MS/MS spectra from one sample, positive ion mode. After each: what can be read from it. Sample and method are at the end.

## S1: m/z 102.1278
Very strong [60-100%]: 58.0653 [C3H8N+]; 102.1277 [C6H16N+ (precursor)]. Strong [25-60%]: 74.0965 [C4H12N+]; 46.0653 [C2H8N+]. Medium [5-25%]: 72.0809 [C4H10N+]; 57.0699 [C4H9+]; 44.0499 [C2H6N+]; 41.0387 [C3H5+].
Annotation: Likely Triethylamine, CCN(CC)CC (C6H15N, [M+H]+). Class: Organonitrogen compounds. Confidence 0.80.
Ranked candidates for C6H15N [M+H]+: Triethylamine, CCN(CC)CC, p=0.80 | something else, p=0.20

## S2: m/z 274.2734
Very strong [60-100%]: 274.2732 [C16H36NO2+ (precursor)]. Medium [5-25%]: 256.2632 [C16H34NO+]; 70.0660; 71.0863 [C5H11+]; 106.0862 [C4H12NO2+]. Weak [0-5%]: 43.0550 [C3H7+]; 256.1763; 58.0655 [C3H8N+]; 168.8654; 62.0591 [C2H8NO+]; 161.0679; 183.0078; 88.0739; 172.8608; 102.0894; 138.8717; 211.9093; 229.1224.
Annotation: [M+H]+ of C16H35NO2; a weak lead is Lauryldiethanolamine, CCCCCCCCCCCCN(CCO)CCO or something close to it. Confidence 0.60.
Ranked candidates: Lauryldiethanolamine, CCCCCCCCCCCCN(CCO)CCO as [M+H]+, p=0.39 | Palmitic acid, CCCCCCCCCCCCCCCC(=O)O as [M+NH4]+, p=0.07 | something else, p=0.54

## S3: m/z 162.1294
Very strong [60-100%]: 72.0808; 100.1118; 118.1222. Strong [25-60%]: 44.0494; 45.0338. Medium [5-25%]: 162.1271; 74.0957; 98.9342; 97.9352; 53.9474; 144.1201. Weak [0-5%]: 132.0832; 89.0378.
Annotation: Low-mass fragments fit 100.1118 C6H14N+, 74.0957 C4H12N+, 72.0808 C4H10N+, 44.0494 C2H6N+. No formula scored well. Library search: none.

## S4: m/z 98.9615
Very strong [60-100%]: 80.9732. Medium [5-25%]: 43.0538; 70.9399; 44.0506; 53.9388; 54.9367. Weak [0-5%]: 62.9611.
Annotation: Reads as inorganic or metal-containing ion. Confidence 0.80.

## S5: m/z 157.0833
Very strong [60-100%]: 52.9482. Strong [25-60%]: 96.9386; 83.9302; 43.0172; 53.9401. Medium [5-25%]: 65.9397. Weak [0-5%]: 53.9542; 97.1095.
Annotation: Reads as inorganic or metal-containing ion. Confidence 0.80.

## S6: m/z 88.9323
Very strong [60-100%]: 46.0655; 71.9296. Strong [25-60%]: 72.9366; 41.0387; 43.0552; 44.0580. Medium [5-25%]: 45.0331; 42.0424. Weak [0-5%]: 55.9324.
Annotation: Likely iron adduct ion: FeHO2+. Confidence 0.97.

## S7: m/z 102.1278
Very strong [60-100%]: 58.0652 [C3H8N+]; 74.0963 [C4H12N+]. Strong [25-60%]: 102.1267 [C6H16N+ (precursor)]; 46.0653 [C2H8N+]. Medium [5-25%]: 72.0804 [C4H10N+]; 41.0385 [C3H5+]; 46.0289; 44.0495 [C2H6N+]; 57.0692 [C4H9+].
Annotation: Likely Triethylamine, CCN(CC)CC (C6H15N, [M+H]+). Class: Organonitrogen compounds. Confidence 0.80.
Ranked candidates for C6H15N [M+H]+: Triethylamine, CCN(CC)CC, p=0.80 | something else, p=0.20

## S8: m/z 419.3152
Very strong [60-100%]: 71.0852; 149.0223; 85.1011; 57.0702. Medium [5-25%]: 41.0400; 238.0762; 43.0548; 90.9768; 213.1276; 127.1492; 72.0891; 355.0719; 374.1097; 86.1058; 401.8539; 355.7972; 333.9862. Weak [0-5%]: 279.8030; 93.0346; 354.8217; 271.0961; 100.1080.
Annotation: Tentative formulas, best first: C26H43O4+ (53% of fragment height). If right, neutral C26H42O4, [M+H]+. If C26H43O4+: fragments: 213.1276 C15H17O+, 149.0223 C8H5O3+, 85.1011 C6H13+, 71.0852 C5H11+, 57.0702 C4H9+, 43.0548 C3H7+. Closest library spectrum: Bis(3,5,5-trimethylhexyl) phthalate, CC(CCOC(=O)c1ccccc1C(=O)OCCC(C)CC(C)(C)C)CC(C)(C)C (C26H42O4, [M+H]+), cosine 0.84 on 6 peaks; too weak to name it.

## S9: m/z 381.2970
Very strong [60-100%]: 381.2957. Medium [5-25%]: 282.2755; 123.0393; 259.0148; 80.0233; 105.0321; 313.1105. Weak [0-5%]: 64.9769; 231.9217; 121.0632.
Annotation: Ion formula probably C21H42NaO4+.

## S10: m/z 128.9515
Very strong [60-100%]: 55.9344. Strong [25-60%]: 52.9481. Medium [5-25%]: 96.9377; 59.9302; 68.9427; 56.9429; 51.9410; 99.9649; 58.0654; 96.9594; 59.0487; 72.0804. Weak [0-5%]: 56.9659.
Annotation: Reads as inorganic or metal-containing ion. Confidence 0.80.

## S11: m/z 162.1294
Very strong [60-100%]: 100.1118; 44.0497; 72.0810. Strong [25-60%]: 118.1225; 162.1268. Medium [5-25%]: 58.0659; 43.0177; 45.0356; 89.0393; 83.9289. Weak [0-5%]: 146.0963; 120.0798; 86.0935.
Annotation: Low-mass fragments fit 100.1118 C6H14N+, 89.0393 C7H5+, 72.0810 C4H10N+, 58.0659 C3H8N+, 44.0497 C2H6N+. No formula scored well. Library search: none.

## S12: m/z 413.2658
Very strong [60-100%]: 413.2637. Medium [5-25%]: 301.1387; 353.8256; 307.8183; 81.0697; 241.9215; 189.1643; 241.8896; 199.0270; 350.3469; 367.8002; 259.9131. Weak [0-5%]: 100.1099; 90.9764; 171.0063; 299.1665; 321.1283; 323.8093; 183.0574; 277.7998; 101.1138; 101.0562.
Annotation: Ion formula probably C24H38NaO4+.

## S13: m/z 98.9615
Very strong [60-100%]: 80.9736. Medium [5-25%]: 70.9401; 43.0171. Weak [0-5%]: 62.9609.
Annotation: Reads as inorganic or metal-containing ion. Confidence 0.80.

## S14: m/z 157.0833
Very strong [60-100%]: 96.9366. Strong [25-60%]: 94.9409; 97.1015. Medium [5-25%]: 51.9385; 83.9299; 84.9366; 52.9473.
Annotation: Reads as inorganic or metal-containing ion. Confidence 0.80.

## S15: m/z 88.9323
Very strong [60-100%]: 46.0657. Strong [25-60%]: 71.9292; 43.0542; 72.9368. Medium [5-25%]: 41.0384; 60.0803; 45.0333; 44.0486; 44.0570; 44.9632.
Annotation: Likely iron adduct ion: FeHO2+. Confidence 0.97.

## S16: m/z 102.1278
Very strong [60-100%]: 58.0653 [C3H8N+]; 102.1276 [C6H16N+ (precursor)]; 74.0961 [C4H12N+]. Strong [25-60%]: 46.0653 [C2H8N+]. Medium [5-25%]: 72.0811 [C4H10N+]; 44.0503 [C2H6N+]; 41.0381 [C3H5+]; 57.0694 [C4H9+]; 59.0121. Weak [0-5%]: 45.0343; 69.9586; 42.0335.
Annotation: Likely Triethylamine, CCN(CC)CC (C6H15N, [M+H]+). Class: Organonitrogen compounds. Confidence 0.80.
Ranked candidates for C6H15N [M+H]+: Triethylamine, CCN(CC)CC, p=0.80 | something else, p=0.20

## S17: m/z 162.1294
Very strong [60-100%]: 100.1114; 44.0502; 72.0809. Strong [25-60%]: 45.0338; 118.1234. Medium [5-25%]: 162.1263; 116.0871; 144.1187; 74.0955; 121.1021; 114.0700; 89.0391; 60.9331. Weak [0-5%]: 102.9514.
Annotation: Precursor loses H2O to 144.1187, C2H6O to 116.0871. Low-mass fragments fit 100.1114 C6H14N+, 89.0391 C7H5+, 74.0955 C4H12N+, 72.0809 C4H10N+, 44.0502 C2H6N+. No formula scored well. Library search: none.

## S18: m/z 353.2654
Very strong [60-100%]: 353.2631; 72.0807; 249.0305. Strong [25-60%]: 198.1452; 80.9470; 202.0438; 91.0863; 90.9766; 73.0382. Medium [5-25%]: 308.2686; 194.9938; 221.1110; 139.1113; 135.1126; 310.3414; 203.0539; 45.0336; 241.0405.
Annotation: Low-mass fragments fit 91.0863 C3H11N2O+, 72.0807 C4H10N+, 45.0336 C2H5O+. No formula scored well. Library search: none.

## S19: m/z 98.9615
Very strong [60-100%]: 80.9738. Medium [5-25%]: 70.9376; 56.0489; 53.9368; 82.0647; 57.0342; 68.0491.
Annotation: Reads as inorganic or metal-containing ion. Confidence 0.80.

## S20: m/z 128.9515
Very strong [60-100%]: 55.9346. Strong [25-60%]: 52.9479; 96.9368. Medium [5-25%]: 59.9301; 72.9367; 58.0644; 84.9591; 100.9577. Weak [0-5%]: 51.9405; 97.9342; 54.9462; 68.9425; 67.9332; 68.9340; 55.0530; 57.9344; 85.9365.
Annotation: Reads as inorganic or metal-containing ion. Confidence 0.80.

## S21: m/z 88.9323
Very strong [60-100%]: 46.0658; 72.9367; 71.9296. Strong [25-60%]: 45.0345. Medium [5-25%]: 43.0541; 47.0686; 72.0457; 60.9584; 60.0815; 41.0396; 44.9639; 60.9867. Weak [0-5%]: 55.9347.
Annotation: Likely iron adduct ion: FeHO2+. Confidence 0.97.

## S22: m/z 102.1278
Very strong [60-100%]: 58.0652 [C3H8N+]; 74.0961 [C4H12N+]. Strong [25-60%]: 46.0651 [C2H8N+]; 102.1275 [C6H16N+ (precursor)]. Medium [5-25%]: 72.0808 [C4H10N+]; 44.0501 [C2H6N+]; 57.0692 [C4H9+]; 46.0291. Weak [0-5%]: 41.0380.
Annotation: Likely Triethylamine, CCN(CC)CC (C6H15N, [M+H]+). Class: Organonitrogen compounds. Confidence 0.80.
Ranked candidates for C6H15N [M+H]+: Triethylamine, CCN(CC)CC, p=0.80 | something else, p=0.20

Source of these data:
Organism: Homo sapiens
Instrument: 6545 Q-TOF LC/MS
Study: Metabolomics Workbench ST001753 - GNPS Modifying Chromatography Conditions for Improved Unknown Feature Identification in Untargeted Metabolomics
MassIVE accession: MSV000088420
